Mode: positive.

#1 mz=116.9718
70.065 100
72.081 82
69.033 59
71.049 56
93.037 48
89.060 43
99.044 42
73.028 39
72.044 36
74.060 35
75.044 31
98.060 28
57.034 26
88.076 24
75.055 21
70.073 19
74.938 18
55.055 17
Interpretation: No confident match or formula. Elutes at 11 s.

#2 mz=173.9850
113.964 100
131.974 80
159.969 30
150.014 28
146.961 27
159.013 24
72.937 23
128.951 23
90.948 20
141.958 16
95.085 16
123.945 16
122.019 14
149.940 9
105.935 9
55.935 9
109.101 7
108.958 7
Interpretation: Likely inorganic or metal-containing ion. Confidence 0.80. Elutes at 21 s.

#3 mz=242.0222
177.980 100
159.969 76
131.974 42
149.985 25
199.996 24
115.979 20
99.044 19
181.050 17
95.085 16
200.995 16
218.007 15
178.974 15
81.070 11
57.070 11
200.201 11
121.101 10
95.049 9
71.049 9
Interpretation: Probably not a sample metabolite as such: iron adduct ion, FeC7H12N3O3+. Confidence 0.71. Elutes at 38 s.

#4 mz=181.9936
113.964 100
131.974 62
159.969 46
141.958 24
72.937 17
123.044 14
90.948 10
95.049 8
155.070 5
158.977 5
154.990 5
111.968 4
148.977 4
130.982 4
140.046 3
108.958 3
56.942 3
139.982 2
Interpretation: Likely inorganic or metal-containing ion. Confidence 0.80. Elutes at 47 s.

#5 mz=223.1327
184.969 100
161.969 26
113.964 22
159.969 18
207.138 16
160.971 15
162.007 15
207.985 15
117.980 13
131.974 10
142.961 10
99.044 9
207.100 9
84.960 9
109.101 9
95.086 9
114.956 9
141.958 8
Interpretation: Ion formula probably C13H19O3+. Another ion of the same compound would help confirm this. Much of the strong signal is not assigned to this ion. Elutes at 97 s.

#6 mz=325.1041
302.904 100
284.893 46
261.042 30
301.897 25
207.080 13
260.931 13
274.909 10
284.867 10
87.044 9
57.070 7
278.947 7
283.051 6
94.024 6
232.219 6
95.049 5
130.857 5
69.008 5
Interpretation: Small ions: 95.049 C6H7O+, 87.044 C4H7O2+, 69.008 C2HN2O+, 57.070 C4H9+. Elutes at 106 s.

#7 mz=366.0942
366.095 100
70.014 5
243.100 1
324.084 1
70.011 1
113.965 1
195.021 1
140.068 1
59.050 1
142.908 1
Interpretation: Mass differences fit C2H2O to 324.084. Small ions: 59.050 C3H7O+. Elutes at 240 s.

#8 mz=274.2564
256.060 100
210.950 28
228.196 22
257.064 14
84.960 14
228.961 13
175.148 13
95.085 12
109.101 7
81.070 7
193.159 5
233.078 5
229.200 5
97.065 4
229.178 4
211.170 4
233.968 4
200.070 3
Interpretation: Not annotated. Elutes at 293 s.

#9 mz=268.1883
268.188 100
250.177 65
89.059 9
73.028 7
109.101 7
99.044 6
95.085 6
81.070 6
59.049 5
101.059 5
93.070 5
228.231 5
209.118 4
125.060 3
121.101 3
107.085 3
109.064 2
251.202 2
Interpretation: Formula candidates: C13H27NNaO3+ 0.31. Mass differences fit H2O to 250.177. Small ions: 101.059 C5H9O2+, 89.059 C4H9O2+, 73.028 C3H5O2+, 59.049 C3H7O+. Elutes at 295 s.

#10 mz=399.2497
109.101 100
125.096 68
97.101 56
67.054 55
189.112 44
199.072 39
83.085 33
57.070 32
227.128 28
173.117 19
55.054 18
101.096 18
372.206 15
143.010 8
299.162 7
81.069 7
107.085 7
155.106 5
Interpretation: [M+H]+ of C18H39O7P, probably Tri(butoxyethyl)phosphate, CCCCOCCOP(=O)(OCCOCCCC)OCCOCCCC. Likely class: Organic phosphoric acids and derivatives. A better scan would help confirm this. Confidence 0.81. Elutes at 308 s.
Ranked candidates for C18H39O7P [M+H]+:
- Tri(butoxyethyl)phosphate, CCCCOCCOP(=O)(OCCOCCCC)OCCOCCCC (0.81)
- something else (0.19)
Peaks:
- 55.054 C4H7+
- 57.070 C4H9+
- 67.054 C5H7+
- 81.069 C6H9+
- 83.085 C6H11+
- 97.101 C7H13+
- 101.096 C6H13O+
- 107.085 C8H11+
- 109.101 C8H13+
- 125.096 C8H13O+
- 143.010 C2H8O5P+
- 155.106 C9H15O2+
- 173.117 C9H17O3+
- 189.112 C9H17O4+
- 199.072 C6H16O5P+
- 299.162 C12H28O6P+ loss of C6H12O

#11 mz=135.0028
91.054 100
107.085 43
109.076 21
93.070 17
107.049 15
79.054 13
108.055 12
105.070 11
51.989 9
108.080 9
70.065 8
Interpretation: No annotation. Elutes at 337 s.

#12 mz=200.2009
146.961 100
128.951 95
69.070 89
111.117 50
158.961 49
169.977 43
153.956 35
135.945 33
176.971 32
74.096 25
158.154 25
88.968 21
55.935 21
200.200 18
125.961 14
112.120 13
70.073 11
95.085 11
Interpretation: Ion formula probably C12H26NO+. The call may need more than this one scan. Much of the strong signal is not assigned to this ion. Elutes at 341 s.

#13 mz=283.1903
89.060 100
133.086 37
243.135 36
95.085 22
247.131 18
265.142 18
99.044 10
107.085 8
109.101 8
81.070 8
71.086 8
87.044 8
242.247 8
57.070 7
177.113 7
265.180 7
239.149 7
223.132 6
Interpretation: Ion C16H27O4+, likely [M+H]+ of C16H26O4; structure open. Confidence 0.90. Elutes at 377 s.
Peaks:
- 57.070 C4H9+
- 71.086 C5H11+
- 81.070 C6H9+
- 87.044 C4H7O2+ loss of C12H20O2
- 95.085 C7H11+ loss of C9H16O4
- 99.044 C5H7O2+ loss of C11H20O2
- 107.085 C8H11+ loss of C8H16O4
- 109.101 C8H13+ loss of C8H14O4
- 223.132 C13H19O3+ loss of C3H8O
- 265.180 C16H25O3+ loss of H2O

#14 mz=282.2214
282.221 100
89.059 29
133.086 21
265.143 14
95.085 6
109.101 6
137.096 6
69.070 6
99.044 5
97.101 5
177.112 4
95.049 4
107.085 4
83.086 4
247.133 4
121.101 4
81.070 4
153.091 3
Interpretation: Ion formula probably C20H28N+. The call may need more than this one scan. Elutes at 389 s.

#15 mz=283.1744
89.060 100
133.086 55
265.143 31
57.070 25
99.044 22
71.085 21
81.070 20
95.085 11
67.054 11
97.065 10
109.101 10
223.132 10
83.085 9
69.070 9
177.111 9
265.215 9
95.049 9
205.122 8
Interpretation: Tentatively Hexaethylene glycol, OCCOCCOCCOCCOCCOCCO (C12H26O7, [M+H]+). Confidence 0.58. Elutes at 409 s.
Ranked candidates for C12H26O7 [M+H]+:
- Hexaethylene glycol, OCCOCCOCCOCCOCCOCCO (0.58)
- something else (0.42)
Peaks:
- 57.070 C4H9+
- 67.054 C5H7+
- 69.070 C5H9+
- 71.085 C5H11+
- 81.070 C6H9+
- 83.085 C6H11+
- 89.060 C4H9O2+ loss of C8H18O5
- 95.049 C6H7O+ loss of C6H20O6
- 95.085 C7H11+ loss of C5H16O7
- 97.065 C6H9O+ loss of C6H18O6
- 99.044 C5H7O2+ loss of C7H20O5
- 109.101 C8H13+ loss of C4H14O7
- 133.086 C6H13O3+ loss of C6H14O4
- 177.111 C8H17O4+ loss of C4H10O3

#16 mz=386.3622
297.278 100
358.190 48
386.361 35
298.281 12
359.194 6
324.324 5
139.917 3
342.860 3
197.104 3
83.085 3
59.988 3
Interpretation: Ion formula probably C23H48NO3+. Confidence 0.73. Elutes at 437 s.
Peaks:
- 297.278 C19H37O2+ loss of C4H11NO
- 324.324 C21H42NO+ loss of C2H6O2
- 386.361 C23H48NO3+ precursor

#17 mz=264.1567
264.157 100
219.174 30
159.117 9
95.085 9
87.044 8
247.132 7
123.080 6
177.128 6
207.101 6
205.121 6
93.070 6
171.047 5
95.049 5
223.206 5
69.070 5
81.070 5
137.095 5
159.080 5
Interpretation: Small ions: 123.080 C8H11O+, 95.085 C7H11+, 95.049 C6H7O+, 93.070 C7H9+, 87.044 C4H7O2+, 81.070 C6H9+, 69.070 C5H9+. Elutes at 444 s.

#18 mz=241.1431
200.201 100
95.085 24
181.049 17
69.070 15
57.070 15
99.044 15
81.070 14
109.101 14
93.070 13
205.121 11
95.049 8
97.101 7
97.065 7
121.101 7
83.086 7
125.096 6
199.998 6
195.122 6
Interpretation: Ion formula C13H21O4+; adduct and structure open. Confidence 0.92. Elutes at 449 s.
Peaks:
- 57.070 C4H9+ loss of C9H12O4
- 69.070 C5H9+ loss of C8H12O4
- 81.070 C6H9+ loss of C7H12O4
- 83.086 C6H11+ loss of C7H10O4
- 93.070 C7H9+ loss of C6H12O4
- 95.049 C6H7O+ loss of C7H14O3
- 95.085 C7H11+ loss of C6H10O4
- 97.065 C6H9O+ loss of C7H12O3
- 97.101 C7H13+ loss of C6H8O4
- 99.044 C5H7O2+ loss of C8H14O2
- 109.101 C8H13+ loss of C5H8O4
- 121.101 C9H13+ loss of C4H8O4
- 125.096 C8H13O+ loss of C5H8O3
- 205.121 C13H17O2+ loss of 2 H2O

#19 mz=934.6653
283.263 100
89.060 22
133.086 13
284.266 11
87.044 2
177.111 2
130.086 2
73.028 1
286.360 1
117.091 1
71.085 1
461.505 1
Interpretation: [M+NH4]+ of C46H92O17; probably CCCCCCCCCCCCCCCC(=O)OCCOCCOCCOCCOCCOCCOCCOCCOCCOCCOCCOCCOCCOCCOCCO or a near isomer. Likely class: Fatty Acyls. Confidence 0.71. Elutes at 490 s.
Ranked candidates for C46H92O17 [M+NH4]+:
- CCCCCCCCCCCCCCCC(=O)OCCOCCOCCOCCOCCOCCOCCOCCOCCOCCOCCOCCOCCOCCOCCO (0.71)
- something else (0.29)
Peaks:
- 89.060 C4H9O2+
- 133.086 C6H13O3+
- 283.263 C18H35O2+

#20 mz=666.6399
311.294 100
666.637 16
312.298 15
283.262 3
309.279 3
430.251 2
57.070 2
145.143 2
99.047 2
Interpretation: Ion formula probably C42H84NO4+. Confidence 0.64. Elutes at 494 s.
Ranked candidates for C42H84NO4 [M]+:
- dimethylbis[2-(octadecanoyloxy)ethyl]azanium, CCCCCCCCCCCCCCCCCC(=O)OCC[N+](C)(C)CCOC(=O)CCCCCCCCCCCCCCCCC (0.30)
- something else (0.70)
Peaks:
- 311.294 C20H39O2+
- 666.637 C42H84NO4+ precursor

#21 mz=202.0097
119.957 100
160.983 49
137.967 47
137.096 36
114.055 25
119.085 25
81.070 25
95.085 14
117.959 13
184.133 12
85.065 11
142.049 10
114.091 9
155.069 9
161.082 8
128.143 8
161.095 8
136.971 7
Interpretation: Not annotated. Elutes at 500 s.

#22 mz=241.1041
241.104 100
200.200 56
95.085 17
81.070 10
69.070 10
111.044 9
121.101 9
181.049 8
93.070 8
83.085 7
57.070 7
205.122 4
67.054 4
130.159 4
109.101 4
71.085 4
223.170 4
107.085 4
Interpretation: Ion formula probably C10H18NaO5+. Confidence 0.73. Elutes at 519 s.
Peaks:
- 57.070 C4H9+ loss of C6H9NaO5
- 67.054 C5H7+ loss of C5H11NaO5
- 69.070 C5H9+ loss of C5H9NaO5
- 71.085 C5H11+ loss of C5H7NaO5
- 81.070 C6H9+ loss of C4H9NaO5
- 83.085 C6H11+ loss of C4H7NaO5
- 93.070 C7H9+ loss of C3H9NaO5
- 95.085 C7H11+ loss of C3H7NaO5
- 107.085 C8H11+ loss of C2H7NaO5
- 109.101 C8H13+ loss of C2H5NaO5
- 111.044 C6H7O2+ loss of C4H11NaO3
- 121.101 C9H13+ loss of CH5NaO5
- 241.104 C10H18NaO5+ precursor

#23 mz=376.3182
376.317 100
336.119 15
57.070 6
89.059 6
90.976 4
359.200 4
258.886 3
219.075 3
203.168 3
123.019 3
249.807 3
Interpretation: Small ions: 123.019 C5H3N2O2+, 89.059 C4H9O2+, 57.070 C4H9+. Commonly read as 89.059 (polyethylene glycol unit), though other structures fit. Elutes at 553 s.

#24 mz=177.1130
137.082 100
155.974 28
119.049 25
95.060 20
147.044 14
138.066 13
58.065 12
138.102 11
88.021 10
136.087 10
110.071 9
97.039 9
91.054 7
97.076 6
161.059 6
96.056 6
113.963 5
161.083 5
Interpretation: Ion formula probably C9H13N4+. Confidence 0.88. Elutes at 561 s.
Peaks:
- 58.065 C3H8N+ loss of C6H5N3
- 91.054 C7H7+ loss of C2H6N4
- 95.060 C5H7N2+ loss of C4H6N2
- 96.056 C4H6N3+ loss of C5H7N
- 97.076 C5H9N2+ loss of C4H4N2
- 110.071 C5H8N3+ loss of C4H5N
- 136.087 C7H10N3+ loss of C2H3N
- 137.082 C6H9N4+ loss of C3H4
- 138.102 C7H12N3+ loss of C2HN
- 161.083 C8H9N4+ loss of CH4

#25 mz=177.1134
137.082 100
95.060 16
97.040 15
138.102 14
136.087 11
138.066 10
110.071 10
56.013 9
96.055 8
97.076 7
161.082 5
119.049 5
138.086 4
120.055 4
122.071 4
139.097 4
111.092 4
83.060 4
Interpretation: Ion formula probably C9H13N4+. A better scan would help confirm this. Confidence 0.86. Elutes at 587 s.
Peaks:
- 95.060 C5H7N2+ loss of C4H6N2
- 96.055 C4H6N3+ loss of C5H7N
- 97.076 C5H9N2+ loss of C4H4N2
- 110.071 C5H8N3+ loss of C4H5N
- 111.092 C6H11N2+ loss of C3H2N2
- 120.055 C6H6N3+ loss of C3H7N
- 122.071 C6H8N3+ loss of C3H5N
- 136.087 C7H10N3+ loss of C2H3N
- 137.082 C6H9N4+ loss of C3H4
- 138.102 C7H12N3+ loss of C2HN
- 139.097 C6H11N4+ loss of C3H2
- 161.082 C8H9N4+ loss of CH4

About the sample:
MS platform: Q Exactive
This injection: run type: blank; method: C18 positive ESI Q Exactive Plus
Study: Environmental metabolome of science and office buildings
